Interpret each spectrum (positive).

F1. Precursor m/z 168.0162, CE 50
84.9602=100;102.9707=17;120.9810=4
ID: Likely inorganic or metal-containing ion. Retention time: 5.8 min.

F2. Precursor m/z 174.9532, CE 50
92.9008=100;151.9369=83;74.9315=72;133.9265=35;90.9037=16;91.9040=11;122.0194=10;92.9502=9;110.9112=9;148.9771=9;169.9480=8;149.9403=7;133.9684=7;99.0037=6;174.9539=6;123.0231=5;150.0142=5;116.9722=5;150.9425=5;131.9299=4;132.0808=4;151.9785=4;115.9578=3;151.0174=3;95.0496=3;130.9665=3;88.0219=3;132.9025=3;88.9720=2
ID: Likely inorganic or metal-containing ion. Retention time: 5.8 min.

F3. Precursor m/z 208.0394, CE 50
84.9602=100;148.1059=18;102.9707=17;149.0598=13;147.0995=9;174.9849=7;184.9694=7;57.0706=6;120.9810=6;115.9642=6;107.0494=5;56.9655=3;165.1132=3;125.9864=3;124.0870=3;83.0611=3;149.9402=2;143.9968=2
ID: Likely inorganic or metal-containing ion. Retention time: 5.9 min.

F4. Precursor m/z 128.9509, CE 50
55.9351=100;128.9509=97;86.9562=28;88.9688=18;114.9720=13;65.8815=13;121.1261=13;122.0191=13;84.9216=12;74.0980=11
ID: Likely inorganic or metal-containing ion. Retention time: 5.9 min.

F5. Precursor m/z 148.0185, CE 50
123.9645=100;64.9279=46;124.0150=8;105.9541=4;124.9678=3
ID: Likely inorganic or metal-containing ion. The spectrum may be mixed. Retention time: 5.9 min.

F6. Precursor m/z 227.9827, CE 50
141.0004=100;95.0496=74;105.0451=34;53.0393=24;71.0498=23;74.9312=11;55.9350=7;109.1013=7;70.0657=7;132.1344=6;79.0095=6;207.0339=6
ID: No confident formula. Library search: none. The spectrum may be mixed. Retention time: 6.0 min.

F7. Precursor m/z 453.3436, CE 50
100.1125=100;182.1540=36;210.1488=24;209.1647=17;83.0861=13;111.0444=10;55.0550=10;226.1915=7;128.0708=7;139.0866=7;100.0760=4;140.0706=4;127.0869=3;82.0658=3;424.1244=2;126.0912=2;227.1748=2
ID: [M+H]+ of C24H44N4O4; best candidate, uncertain: O=C1CCCCC(=O)NCCCCCCNC(=O)CCCCC(=O)NCCCCCCN1. Retention time: 6.0 min.
Assigned peaks: 55.0550 = C4H7+ | 83.0861 = C6H11+ | 100.0760 = C5H10NO+ | 100.1125 = C6H14N+ | 111.0444 = C6H7O2+ | 128.0708 = C6H10NO2+ | 139.0866 = C7H11N2O+ | 182.1540 = C11H20NO+ | 209.1647 = C12H21N2O+ | 210.1488 = C12H20NO2+ | 226.1915 = C12H24N3O+
Possible structures for C24H44N4O4 [M+H]+ (probability): O=C1CCCCC(=O)NCCCCCCNC(=O)CCCCC(=O)NCCCCCCN1 (63%) | O=C1CCCCCNC(=O)CCCCCNC(=O)CCCCCNC(=O)CCCCCN1 (3%) | not listed (34%)

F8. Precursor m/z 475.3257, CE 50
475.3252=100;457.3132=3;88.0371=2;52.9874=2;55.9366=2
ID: Ion formula C24H44N4NaO4+; adduct and structure open. Another ion of the same compound would help confirm this. Retention time: 6.0 min.

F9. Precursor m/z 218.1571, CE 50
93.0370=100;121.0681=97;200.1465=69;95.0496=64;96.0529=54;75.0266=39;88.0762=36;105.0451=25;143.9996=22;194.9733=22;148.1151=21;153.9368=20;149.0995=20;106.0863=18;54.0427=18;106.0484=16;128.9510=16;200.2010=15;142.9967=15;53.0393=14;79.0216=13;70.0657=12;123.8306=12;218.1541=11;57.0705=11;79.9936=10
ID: Precursor loses H2O to 200.1465. Candidate ion formulas, none certain: C11H24NOS+ (score 0.63, explains 40%). If right, neutral C11H23NOS, [M+H]+. If C11H24NOS+: assigned ions: 200.1465 C11H22NS+, 149.0995 C7H17OS+, 148.1151 C7H18NS+, 121.0681 C5H13OS+, 95.0496 C6H7O+, 93.0370 C3H9OS+, 88.0762 C4H10NO+, 79.0216 C2H7OS+, 75.0266 C3H7S+, 70.0657 C4H8N+, 57.0705 C4H9+, 53.0393 C4H5+. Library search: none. Retention time: 6.0 min.

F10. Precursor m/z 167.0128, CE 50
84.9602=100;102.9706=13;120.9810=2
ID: Probably not a sample metabolite as such: calcium adduct ion, CaC5H7N2O2+. Retention time: 6.0 min.

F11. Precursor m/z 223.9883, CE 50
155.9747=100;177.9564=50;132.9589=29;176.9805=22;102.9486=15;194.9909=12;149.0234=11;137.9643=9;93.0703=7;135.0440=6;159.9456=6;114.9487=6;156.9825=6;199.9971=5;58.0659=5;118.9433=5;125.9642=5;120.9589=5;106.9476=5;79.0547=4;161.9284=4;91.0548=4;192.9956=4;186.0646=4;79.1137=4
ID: Likely inorganic or metal-containing ion. Retention time: 6.0 min.

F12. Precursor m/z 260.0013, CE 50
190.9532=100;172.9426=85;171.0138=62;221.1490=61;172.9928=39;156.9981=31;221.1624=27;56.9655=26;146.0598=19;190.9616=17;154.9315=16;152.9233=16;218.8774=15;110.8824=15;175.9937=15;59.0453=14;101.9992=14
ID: Likely inorganic or metal-containing ion. A better scan would help confirm this. Retention time: 6.0 min.

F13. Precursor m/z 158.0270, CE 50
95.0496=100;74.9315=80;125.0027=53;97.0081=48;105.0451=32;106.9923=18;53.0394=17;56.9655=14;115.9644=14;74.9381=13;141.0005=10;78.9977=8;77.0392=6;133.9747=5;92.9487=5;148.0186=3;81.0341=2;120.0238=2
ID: Ion formula C6H8NO2S+; adduct and structure open. Much of the strong signal is not assigned to this ion. The spectrum may be mixed. Retention time: 6.0 min.

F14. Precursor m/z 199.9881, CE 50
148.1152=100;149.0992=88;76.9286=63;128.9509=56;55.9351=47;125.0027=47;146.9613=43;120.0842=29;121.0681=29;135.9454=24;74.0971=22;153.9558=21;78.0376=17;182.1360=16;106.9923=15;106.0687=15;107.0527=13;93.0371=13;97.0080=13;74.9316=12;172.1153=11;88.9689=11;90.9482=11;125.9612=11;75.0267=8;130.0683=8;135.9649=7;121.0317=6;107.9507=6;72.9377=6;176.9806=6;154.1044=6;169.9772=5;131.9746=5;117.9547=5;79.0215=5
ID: Likely inorganic or metal-containing ion. A better scan would help confirm this. The spectrum may be mixed. Retention time: 6.0 min.

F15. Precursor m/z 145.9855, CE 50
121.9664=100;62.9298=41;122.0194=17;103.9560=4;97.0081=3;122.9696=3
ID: Likely inorganic or metal-containing ion. Retention time: 6.0 min.

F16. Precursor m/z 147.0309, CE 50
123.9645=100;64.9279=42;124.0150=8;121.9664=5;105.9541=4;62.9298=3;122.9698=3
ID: Likely inorganic or metal-containing ion. The spectrum may be mixed. Retention time: 6.0 min.

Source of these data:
Instrument: Thermo Q Exactive HF hybrid Orbitrap
Run type: pooled QC
This injection: material: Phytoplankton
Data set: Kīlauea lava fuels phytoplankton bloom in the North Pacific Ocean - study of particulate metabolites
